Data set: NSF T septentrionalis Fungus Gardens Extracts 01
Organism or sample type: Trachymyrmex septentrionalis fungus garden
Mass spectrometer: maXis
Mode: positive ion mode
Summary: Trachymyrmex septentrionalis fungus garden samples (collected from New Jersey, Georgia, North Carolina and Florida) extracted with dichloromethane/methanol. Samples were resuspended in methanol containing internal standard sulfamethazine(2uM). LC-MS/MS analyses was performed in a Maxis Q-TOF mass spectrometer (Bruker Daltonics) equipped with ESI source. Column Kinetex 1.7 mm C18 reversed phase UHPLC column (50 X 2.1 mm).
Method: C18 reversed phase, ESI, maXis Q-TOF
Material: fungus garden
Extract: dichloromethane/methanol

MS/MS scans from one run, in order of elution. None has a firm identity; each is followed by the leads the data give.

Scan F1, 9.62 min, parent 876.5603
MZ:573.4878; h:100; label:C37H65O4+
MZ:574.4935; h:42
MZ:575.4883; h:15; label:C33H67O7+
MZ:220.0360; h:7; label:C7H11NO5P+
MZ:873.5742; h:6
MZ:874.5886; h:6
MZ:593.4475; h:5
MZ:813.5653; h:5
MZ:769.5800; h:4; label:C44H81O10+
MZ:237.2276; h:4
Best ion formula, uncertain: C45H83NO13P+. A better scan would help confirm this.

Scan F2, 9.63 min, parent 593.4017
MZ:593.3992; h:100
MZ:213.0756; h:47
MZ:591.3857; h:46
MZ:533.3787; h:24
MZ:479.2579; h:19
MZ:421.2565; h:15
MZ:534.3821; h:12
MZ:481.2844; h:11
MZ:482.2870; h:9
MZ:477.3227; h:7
Best ion formula, uncertain: C32H58NaO8+. A better scan would help confirm this.

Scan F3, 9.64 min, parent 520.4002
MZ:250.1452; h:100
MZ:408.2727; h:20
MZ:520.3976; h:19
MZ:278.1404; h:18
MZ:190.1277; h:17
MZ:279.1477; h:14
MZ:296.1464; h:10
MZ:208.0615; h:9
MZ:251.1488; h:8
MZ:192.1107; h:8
Best ion formula, uncertain: C31H54NO5+. A better scan would help confirm this.

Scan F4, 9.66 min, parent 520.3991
MZ:250.1436; h:100; label:C14H20NO3+
MZ:296.1481; h:28; label:C15H22NO5+
MZ:191.1073; h:23; label:C12H15O2+
MZ:278.1387; h:22; label:C15H20NO4+
MZ:408.2715; h:19
MZ:520.3949; h:15; label:C31H54NO5+ precursor
MZ:251.1463; h:15
MZ:232.1323; h:13; label:C14H18NO2+
MZ:209.1128; h:11
MZ:297.1544; h:8
Best ion formula, uncertain: C31H54NO5+. A better scan would help confirm this.

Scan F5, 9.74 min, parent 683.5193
MZ:308.1511; h:100; label:C19H20N2O2+•
MZ:244.1321; h:23; label:C15H18NO2+
MZ:309.1525; h:22
MZ:290.1386; h:21; label:C16H20NO4+
MZ:234.1451; h:20
MZ:262.1434; h:18; label:C15H20NO3+
MZ:216.1378; h:12; label:C14H18NO+
MZ:326.1594; h:12; label:C16H24NO6+
MZ:251.0916; h:11; label:C13H15O5+
MZ:681.6017; h:9
Best ion formula, uncertain: C38H71N2O8+. Another ion of the same compound would help confirm this.

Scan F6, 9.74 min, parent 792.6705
MZ:493.3875; h:100; label:C30H53O5+
MZ:494.3961; h:32; label:C30H54O5+•
MZ:758.5925; h:27
MZ:604.5386; h:18
MZ:759.5919; h:18
MZ:664.4756; h:16
MZ:603.5325; h:16; label:C39H71O4+
MZ:265.2514; h:10; label:C18H33O+
MZ:498.3768; h:9; label:C28H52NO6+
MZ:497.3665; h:8
Best ion formula, uncertain: C48H90NO7+.

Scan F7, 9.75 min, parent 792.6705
MZ:493.3882; h:100; label:C30H53O5+
MZ:603.5337; h:64; label:C39H71O4+
MZ:758.5900; h:43
MZ:494.3942; h:42
MZ:604.5405; h:15; label:C39H72O4+•
MZ:759.5825; h:14
MZ:760.5976; h:13
MZ:265.2550; h:12
MZ:790.5469; h:12
MZ:495.3931; h:11
Best ion formula, uncertain: C48H90NO7+.

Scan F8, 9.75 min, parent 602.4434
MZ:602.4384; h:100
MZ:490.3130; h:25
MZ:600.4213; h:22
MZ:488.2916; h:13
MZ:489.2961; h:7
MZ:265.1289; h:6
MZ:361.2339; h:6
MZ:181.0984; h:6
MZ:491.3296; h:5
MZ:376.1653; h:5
Best ion formula, uncertain: C36H60NO6+. A better scan would help confirm this.

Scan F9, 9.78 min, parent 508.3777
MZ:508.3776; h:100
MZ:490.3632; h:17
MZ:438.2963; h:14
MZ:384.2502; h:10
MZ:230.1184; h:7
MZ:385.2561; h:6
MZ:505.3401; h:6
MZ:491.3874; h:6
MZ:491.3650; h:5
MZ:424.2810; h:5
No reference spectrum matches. Ranked ion formulas (unconfirmed): C26H55NO6P+ (score 0.61, explains 42%). Top candidate: [M+H]+ of C26H54NO6P. If C26H55NO6P+: main product ions: 490.3632 C26H53NO5P+, 438.2963 C21H45NO6P+, 424.2810 C20H43NO6P+, 384.2502 C17H39NO6P+.

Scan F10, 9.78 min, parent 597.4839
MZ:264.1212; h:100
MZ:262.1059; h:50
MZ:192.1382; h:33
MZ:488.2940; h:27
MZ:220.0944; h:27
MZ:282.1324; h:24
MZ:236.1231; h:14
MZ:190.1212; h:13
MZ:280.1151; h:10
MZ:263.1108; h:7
Best ion formula, uncertain: C34H65N2O6+. Another ion of the same compound would help confirm this.

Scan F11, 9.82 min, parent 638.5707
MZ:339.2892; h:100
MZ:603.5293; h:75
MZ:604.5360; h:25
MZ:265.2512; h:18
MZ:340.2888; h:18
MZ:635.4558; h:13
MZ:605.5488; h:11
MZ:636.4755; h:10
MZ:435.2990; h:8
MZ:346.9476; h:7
C39H76NO5+; most likely C39H72O5 as [M+NH4]+. No structure assigned.

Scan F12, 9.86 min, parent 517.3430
MZ:363.1702; h:100; label:C20H28O4P+
MZ:307.1035; h:49
MZ:308.1168; h:25; label:C16H21O4P+•
MZ:364.1821; h:22
MZ:207.1741; h:14; label:C14H23O+
MZ:251.0495; h:14
MZ:365.2723; h:11
MZ:204.0260; h:10
MZ:261.1869; h:10
MZ:450.3756; h:10
C31H50O4P+; most likely C31H49O4P as [M+H]+. No structure assigned. Likely class: Organic phosphoric acids and derivatives. A better scan would help confirm this.
Possible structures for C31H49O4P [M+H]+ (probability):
CC(C)OP(=O)(Oc1ccc(C(C)(C)C)cc1C(C)(C)C)Oc1ccc(C(C)(C)C)cc1C(C)(C)C (in silico) (13%)
CCCOP(=O)(Oc1ccc(C(C)(C)C)cc1C(C)(C)C)Oc1ccc(C(C)(C)C)cc1C(C)(C)C (in silico) (6%)
none of these (81%)

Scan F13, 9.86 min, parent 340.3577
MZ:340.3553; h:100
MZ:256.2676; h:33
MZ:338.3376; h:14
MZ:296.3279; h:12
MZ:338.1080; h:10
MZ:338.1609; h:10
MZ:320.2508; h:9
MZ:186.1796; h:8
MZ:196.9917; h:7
Best ion formula, uncertain: C22H46NO+. A better scan would help confirm this.

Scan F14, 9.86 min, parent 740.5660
MZ:262.2525; h:100; label:C18H32N+
MZ:280.2616; h:49
MZ:737.6139; h:37
MZ:524.4792; h:34
MZ:512.4780; h:30
MZ:736.6107; h:29
MZ:597.4860; h:28; label:C39H65O4+
MZ:513.4912; h:21; label:C35H63NO+•
MZ:599.4925; h:20
MZ:475.3801; h:18; label:C30H51O4+
Probably HexCer 36:3;O3, C42H77NO9, as [M+H]+.

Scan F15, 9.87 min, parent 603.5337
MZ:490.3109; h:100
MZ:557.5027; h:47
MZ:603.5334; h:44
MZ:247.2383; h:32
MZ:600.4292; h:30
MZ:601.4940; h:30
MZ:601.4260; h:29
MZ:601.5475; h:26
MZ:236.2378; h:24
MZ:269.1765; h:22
Best ion formula, uncertain: C39H71O4+. Some main peaks are unassigned, so the spectrum may be mixed.

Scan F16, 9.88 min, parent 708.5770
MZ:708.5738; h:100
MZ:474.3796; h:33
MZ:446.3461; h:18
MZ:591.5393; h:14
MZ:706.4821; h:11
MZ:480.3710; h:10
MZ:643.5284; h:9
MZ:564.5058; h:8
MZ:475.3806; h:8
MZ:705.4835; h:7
Best ion formula, uncertain: C42H78NO7+.

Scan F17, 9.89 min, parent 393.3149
MZ:268.1817; h:100; label:C19H24O+•
MZ:393.3161; h:33; label:C28H41O+ precursor
MZ:269.1853; h:29
MZ:253.1590; h:17; label:C18H21O+
MZ:267.1746; h:7; label:C19H23O+
MZ:254.1614; h:6
MZ:199.1094; h:5
MZ:209.1337; h:5
MZ:270.1912; h:4
MZ:241.1572; h:4
C28H41O+; most likely C28H40O as [M+H]+. No structure assigned. A better scan would help confirm this.
Possible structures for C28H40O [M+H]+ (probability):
Ergosta-4,6,8(14),22-tetraen-3-one, CC(C)C(C)C=CC(C)C1CCC2=C3C=CC4=CC(=O)CCC4(C)C3CCC21C (22%)
C=C(C=CC(C)C1CCC2C3=CC=C4CCCCC4(C)C3CCC21C)C(C)C=O (5%)
CC(C)C(C)C=CC(C)C1C=CC2C3=C(CCC21C)C1(C)CCC(=O)CC1=CC3 (in silico) (3%)
none of these (70%)

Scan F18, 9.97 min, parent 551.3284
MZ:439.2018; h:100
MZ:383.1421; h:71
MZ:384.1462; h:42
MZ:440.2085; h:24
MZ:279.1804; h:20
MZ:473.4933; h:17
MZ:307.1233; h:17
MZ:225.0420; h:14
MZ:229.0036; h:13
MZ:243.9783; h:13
Best ion formula, uncertain: C34H48O4P+.

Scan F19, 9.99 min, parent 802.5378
MZ:619.4738; h:100; label:C41H63O4+
MZ:620.4709; h:54
MZ:802.5294; h:43; label:C44H78NNaO8P+ precursor
MZ:597.4850; h:35
MZ:743.4719; h:30
MZ:621.4744; h:29
MZ:311.1095; h:28
MZ:730.4479; h:17
MZ:627.4396; h:14
MZ:800.5870; h:14
A weak lead: PC 36:5, C44H78NO8P, [M+Na]+. A better scan would help confirm this.

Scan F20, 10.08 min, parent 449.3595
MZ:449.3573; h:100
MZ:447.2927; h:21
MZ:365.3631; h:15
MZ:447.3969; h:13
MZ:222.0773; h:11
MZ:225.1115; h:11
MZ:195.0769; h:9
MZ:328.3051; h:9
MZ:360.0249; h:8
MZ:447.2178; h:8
Best ion formula, uncertain: C26H50NaO4+. Another ion of the same compound would help confirm this.

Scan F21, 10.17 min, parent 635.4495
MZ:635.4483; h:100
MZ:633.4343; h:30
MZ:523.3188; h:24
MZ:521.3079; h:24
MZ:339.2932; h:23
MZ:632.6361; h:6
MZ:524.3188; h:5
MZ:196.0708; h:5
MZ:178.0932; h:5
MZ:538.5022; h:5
Best ion formula, uncertain: C35H64NaO8+. Another ion of the same compound would help confirm this.

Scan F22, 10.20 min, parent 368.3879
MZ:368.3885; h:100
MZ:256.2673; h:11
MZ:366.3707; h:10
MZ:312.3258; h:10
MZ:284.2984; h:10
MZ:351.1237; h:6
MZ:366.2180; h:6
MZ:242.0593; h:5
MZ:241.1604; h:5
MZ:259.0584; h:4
Best ion formula, uncertain: C24H50NO+.

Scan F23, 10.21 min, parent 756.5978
MZ:276.2684; h:100; label:C19H34N+
MZ:498.3808; h:59; label:C28H52NO6+
MZ:496.3615; h:36; label:C28H50NO6+
MZ:558.5266; h:32; label:C37H68NO2+
MZ:259.2417; h:25; label:C19H31+
MZ:184.0745; h:21
MZ:277.2713; h:20
MZ:300.2876; h:17
MZ:236.1507; h:15
MZ:396.3465; h:15; label:C24H46NO3+
C43H82NO9+; most likely C43H81NO9 as [M+H]+. No structure assigned.

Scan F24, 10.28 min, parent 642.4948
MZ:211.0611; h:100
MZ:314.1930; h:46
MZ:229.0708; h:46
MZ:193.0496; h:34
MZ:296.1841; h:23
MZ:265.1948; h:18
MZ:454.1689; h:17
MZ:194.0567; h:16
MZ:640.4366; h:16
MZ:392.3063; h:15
Best ion formula, uncertain: C36H68NO8+. Another ion of the same compound would help confirm this.

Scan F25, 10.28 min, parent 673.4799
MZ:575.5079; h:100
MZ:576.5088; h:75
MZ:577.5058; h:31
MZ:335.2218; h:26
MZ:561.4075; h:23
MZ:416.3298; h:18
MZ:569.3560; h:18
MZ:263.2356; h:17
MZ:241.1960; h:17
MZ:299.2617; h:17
The ion is C37H70O8P+.

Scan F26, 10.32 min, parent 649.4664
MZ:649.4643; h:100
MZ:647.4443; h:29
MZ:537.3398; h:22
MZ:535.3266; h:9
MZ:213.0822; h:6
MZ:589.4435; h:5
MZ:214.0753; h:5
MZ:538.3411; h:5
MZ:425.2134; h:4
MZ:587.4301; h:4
Best ion formula, uncertain: C36H66NaO8+. Another ion of the same compound would help confirm this.

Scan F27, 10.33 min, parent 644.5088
MZ:213.0753; h:100; label:C10H13O5+
MZ:211.0606; h:16; label:C10H11O5+
MZ:214.0786; h:13
MZ:195.0636; h:9
MZ:193.0493; h:9; label:C10H9O4+
MZ:535.3253; h:7
MZ:644.5023; h:6; label:C36H70NO8+ precursor
MZ:225.0799; h:5
MZ:587.4298; h:5
MZ:186.0824; h:4
Best ion formula, uncertain: C36H70NO8+. A better scan would help confirm this.

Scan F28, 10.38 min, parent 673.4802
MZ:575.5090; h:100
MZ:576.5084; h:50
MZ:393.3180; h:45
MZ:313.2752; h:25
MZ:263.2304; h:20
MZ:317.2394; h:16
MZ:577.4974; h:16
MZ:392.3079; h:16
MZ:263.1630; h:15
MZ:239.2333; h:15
The ion is C37H70O8P+. A better scan would help confirm this.

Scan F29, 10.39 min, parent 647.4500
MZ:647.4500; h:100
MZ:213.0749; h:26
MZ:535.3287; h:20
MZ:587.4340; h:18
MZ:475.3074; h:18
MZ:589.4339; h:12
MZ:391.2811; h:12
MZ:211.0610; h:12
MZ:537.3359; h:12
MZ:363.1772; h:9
Best ion formula, uncertain: C36H64NaO8+. A better scan would help confirm this.

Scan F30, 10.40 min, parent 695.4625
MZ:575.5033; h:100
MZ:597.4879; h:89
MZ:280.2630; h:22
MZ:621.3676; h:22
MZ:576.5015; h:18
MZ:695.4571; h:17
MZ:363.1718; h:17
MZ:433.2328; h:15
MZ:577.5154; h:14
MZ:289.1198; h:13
The ion is C37H69NaO8P+.
